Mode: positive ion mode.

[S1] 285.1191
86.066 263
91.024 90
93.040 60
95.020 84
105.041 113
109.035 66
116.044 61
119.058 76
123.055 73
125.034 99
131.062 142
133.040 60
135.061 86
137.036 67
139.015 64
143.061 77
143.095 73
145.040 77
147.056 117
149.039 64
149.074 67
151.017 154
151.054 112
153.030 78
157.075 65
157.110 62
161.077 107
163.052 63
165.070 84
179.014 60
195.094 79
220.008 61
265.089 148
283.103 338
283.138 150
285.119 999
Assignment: By mass alone: 123.055 C6H7N2O+. tR 2.2 min.

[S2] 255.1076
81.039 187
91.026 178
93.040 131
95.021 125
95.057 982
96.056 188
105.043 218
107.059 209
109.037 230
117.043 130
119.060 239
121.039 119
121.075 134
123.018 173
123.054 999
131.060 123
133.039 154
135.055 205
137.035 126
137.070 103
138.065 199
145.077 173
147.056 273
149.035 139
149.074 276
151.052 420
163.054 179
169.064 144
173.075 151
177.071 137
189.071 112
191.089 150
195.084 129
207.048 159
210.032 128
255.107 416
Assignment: By mass alone: 133.039 C7H5N2O+, 96.056 C4H6N3+. tR 2.3 min.

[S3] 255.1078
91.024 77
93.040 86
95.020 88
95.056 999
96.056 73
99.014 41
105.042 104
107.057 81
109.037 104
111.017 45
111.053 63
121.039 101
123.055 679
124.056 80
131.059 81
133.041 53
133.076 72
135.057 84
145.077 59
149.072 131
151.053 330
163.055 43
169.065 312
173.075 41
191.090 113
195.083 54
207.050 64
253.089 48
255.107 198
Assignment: By mass alone: 121.039 C6H5N2O+. tR 2.3 min.

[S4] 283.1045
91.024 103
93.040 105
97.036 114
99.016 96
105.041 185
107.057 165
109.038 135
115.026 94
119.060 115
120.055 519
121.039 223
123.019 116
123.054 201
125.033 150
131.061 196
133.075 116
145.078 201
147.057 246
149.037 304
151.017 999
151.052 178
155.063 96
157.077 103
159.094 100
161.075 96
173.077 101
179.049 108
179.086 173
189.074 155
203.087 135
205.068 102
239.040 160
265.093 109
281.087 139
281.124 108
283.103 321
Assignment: Precursor loses H2O to 265.093. By mass alone: 123.019 C5H3N2O2+, 121.039 C6H5N2O+, 119.060 C7H7N2+. tR 2.3 min.

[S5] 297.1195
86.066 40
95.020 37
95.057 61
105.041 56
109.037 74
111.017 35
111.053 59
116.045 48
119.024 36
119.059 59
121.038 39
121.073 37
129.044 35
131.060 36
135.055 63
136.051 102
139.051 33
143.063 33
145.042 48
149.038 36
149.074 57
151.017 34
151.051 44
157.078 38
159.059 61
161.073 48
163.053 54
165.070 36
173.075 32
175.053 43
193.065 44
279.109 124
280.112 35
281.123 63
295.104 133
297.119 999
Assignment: Candidate ion formulas, none certain: C12H17N4O5+ 0.10. Precursor loses H2O to 279.109. By mass alone: 129.044 C8H5N2+. tR 2.4 min.

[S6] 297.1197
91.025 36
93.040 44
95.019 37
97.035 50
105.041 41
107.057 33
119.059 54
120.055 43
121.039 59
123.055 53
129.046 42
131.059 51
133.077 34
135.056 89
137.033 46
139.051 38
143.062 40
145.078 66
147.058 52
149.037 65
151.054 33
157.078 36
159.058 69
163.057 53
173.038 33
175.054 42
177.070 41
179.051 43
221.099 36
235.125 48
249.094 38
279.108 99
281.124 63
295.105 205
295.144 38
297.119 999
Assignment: Precursor loses H2O to 279.108. By mass alone: 123.055 C6H7N2O+, 120.055 C6H6N3+. tR 2.4 min.

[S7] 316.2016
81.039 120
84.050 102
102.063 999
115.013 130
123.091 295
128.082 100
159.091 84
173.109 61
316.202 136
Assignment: By mass alone: 159.091 C10H11N2+, 128.082 C5H10N3O+, 123.091 C7H11N2+. tR 2.4 min.

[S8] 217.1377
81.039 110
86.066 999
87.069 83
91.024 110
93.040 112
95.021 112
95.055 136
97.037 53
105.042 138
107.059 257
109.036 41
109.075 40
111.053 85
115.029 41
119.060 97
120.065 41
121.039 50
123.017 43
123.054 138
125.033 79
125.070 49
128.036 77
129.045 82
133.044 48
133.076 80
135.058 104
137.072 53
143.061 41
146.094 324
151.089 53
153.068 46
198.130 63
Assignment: No annotation. tR 2.4 min.

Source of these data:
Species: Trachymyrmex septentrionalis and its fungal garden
Instrument: impact HD
Extract: dichloromethane:methanol 2:1
Latitude and longitude as deposited: 34.70 N, 78.62 W
Chamber: top
Material: fungus garden
Title: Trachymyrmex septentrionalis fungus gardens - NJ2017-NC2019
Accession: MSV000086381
